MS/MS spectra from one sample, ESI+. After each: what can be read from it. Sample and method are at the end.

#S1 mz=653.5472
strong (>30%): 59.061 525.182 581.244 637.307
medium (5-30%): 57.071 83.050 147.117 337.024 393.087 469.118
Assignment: By mass alone: 59.061 C2H7N2+, 57.071 C4H9+. Observed at 6.5 min.

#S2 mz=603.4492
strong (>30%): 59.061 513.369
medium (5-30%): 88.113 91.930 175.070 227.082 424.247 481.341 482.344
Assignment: By mass alone: 88.113 C5H14N+, 59.061 C2H7N2+. Observed at 9.3 min.

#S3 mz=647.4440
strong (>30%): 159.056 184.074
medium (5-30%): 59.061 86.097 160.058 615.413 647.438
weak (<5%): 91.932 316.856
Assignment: By mass alone: 86.097 C5H12N+, 59.061 C2H7N2+. Observed at 8.0 min.

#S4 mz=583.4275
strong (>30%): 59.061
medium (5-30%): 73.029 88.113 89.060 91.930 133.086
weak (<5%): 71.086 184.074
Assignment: By mass alone: 89.060 C4H9O2+, 88.113 C5H14N+, 73.029 C3H5O2+, 59.061 C2H7N2+. Observed at 5.7 min.

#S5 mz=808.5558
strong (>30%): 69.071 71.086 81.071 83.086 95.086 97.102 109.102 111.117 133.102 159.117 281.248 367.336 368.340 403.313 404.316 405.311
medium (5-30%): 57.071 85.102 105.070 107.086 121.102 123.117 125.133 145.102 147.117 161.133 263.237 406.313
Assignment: By mass alone: 125.133 C9H17+, 111.117 C8H15+, 109.102 C8H13+, 107.086 C8H11+, 105.070 C8H9+, 97.102 C7H13+, 95.086 C7H11+, 85.102 C6H13+, 83.086 C6H11+, 81.071 C6H9+, 71.086 C5H11+, 69.071 C5H9+, 57.071 C4H9+. Observed at 16.4 min.

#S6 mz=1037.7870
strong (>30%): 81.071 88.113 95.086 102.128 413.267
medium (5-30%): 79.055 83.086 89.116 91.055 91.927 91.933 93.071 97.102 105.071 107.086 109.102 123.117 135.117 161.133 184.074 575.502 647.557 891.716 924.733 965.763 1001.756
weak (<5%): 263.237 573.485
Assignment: By mass alone: 123.117 C9H15+, 109.102 C8H13+, 107.086 C8H11+, 105.071 C8H9+, 102.128 C6H16N+, 97.102 C7H13+, 95.086 C7H11+, 93.071 C7H9+, 91.055 C7H7+, 88.113 C5H14N+, 83.086 C6H11+, 81.071 C6H9+, 79.055 C6H7+. Observed at 14.9 min.

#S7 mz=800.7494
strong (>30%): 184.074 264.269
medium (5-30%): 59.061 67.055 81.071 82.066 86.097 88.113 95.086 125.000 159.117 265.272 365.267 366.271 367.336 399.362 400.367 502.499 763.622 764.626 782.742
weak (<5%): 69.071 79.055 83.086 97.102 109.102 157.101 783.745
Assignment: Precursor loses H2O to 782.742. By mass alone: 95.086 C7H11+, 88.113 C5H14N+, 86.097 C5H12N+, 82.066 C5H8N+, 81.071 C6H9+, 67.055 C5H7+, 59.061 C2H7N2+. Observed at 15.3 min.

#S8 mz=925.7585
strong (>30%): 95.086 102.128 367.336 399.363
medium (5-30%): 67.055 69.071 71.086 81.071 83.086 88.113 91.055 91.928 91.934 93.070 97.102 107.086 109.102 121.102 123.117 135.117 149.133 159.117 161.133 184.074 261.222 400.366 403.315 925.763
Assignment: By mass alone: 149.133 C11H17+, 123.117 C9H15+, 121.102 C9H13+, 109.102 C8H13+, 107.086 C8H11+, 102.128 C6H16N+, 97.102 C7H13+, 95.086 C7H11+, 93.070 C7H9+, 91.055 C7H7+, 88.113 C5H14N+, 83.086 C6H11+, 81.071 C6H9+, 71.086 C5H11+, 69.071 C5H9+, 67.055 C5H7+. Observed at 15.3 min.

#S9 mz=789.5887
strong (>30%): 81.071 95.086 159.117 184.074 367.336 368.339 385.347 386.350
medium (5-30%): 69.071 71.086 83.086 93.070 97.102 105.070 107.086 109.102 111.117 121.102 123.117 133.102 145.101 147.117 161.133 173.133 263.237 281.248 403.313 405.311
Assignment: By mass alone: 111.117 C8H15+, 109.102 C8H13+, 107.086 C8H11+, 105.070 C8H9+, 97.102 C7H13+, 95.086 C7H11+, 93.070 C7H9+, 83.086 C6H11+, 81.071 C6H9+, 71.086 C5H11+, 69.071 C5H9+. Observed at 15.0 min.

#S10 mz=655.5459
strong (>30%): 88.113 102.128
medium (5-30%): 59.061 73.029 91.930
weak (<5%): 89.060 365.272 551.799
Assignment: By mass alone: 102.128 C6H16N+, 88.113 C5H14N+, 73.029 C3H5O2+, 59.061 C2H7N2+. Observed at 5.8 min.

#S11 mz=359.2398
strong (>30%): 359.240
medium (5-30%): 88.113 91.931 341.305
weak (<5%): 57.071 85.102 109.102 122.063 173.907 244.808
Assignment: Composition C17H36NaO6+; not identified further. Another ion of the same compound would help confirm this. Observed at 10.4 min.

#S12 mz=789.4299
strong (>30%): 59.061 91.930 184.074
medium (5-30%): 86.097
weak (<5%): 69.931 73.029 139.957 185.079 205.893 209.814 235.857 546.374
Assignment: By mass alone: 86.097 C5H12N+, 59.061 C2H7N2+. Observed at 9.9 min.

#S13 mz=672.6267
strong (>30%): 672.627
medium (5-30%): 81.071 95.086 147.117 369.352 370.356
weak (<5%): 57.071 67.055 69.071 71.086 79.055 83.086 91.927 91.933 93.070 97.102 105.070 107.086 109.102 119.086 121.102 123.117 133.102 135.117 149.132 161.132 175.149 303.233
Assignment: By mass alone: 133.102 C10H13+, 123.117 C9H15+, 121.102 C9H13+, 109.102 C8H13+, 105.070 C8H9+, 97.102 C7H13+, 95.086 C7H11+, 93.070 C7H9+, 83.086 C6H11+, 81.071 C6H9+, 79.055 C6H7+, 71.086 C5H11+, 69.071 C5H9+, 67.055 C5H7+, 57.071 C4H9+. Observed at 15.0 min.

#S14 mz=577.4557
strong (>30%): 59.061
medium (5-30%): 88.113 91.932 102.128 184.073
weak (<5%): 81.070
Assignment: By mass alone: 102.128 C6H16N+, 88.113 C5H14N+, 59.061 C2H7N2+. Observed at 6.0 min.

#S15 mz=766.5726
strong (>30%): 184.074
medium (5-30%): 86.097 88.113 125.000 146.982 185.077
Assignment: Tentative composition C44H81NO7P+. Estimated probability 0.79. Observed at 12.0 min.
Peak assignments: 125.000: C2H6O4P+; 88.113: C5H14N+; 86.097: C5H12N+

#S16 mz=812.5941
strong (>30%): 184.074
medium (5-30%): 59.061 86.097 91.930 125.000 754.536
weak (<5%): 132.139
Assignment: By mass alone: 86.097 C5H12N+, 59.061 C2H7N2+. Observed at 10.4 min.

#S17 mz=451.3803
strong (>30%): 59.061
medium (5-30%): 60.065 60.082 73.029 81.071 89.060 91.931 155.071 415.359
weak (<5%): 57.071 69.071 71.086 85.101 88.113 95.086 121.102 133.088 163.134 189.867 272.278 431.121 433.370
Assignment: Tentative composition C24H52NO6+. The selected precursor is its M+1 isotope peak. Observed at 6.0 min.

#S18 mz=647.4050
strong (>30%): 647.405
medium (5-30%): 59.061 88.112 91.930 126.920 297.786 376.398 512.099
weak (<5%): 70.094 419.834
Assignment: By mass alone: 88.112 C5H14N+, 59.061 C2H7N2+. Observed at 8.7 min.

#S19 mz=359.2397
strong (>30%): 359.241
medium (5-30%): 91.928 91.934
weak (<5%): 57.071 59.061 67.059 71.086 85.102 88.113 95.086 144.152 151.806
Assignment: Composition C17H36NaO6+; not identified further. Another ion of the same compound would help confirm this. Observed at 11.2 min.

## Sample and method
Organism or sample type: Homo sapiens
Mass spectrometer: Q-Exactive
Preparation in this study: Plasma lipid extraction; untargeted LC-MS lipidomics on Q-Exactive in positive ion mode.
Clinical group: normal control
Material: plasma
Method: positive mode LC-MS, Q-Exactive
Project: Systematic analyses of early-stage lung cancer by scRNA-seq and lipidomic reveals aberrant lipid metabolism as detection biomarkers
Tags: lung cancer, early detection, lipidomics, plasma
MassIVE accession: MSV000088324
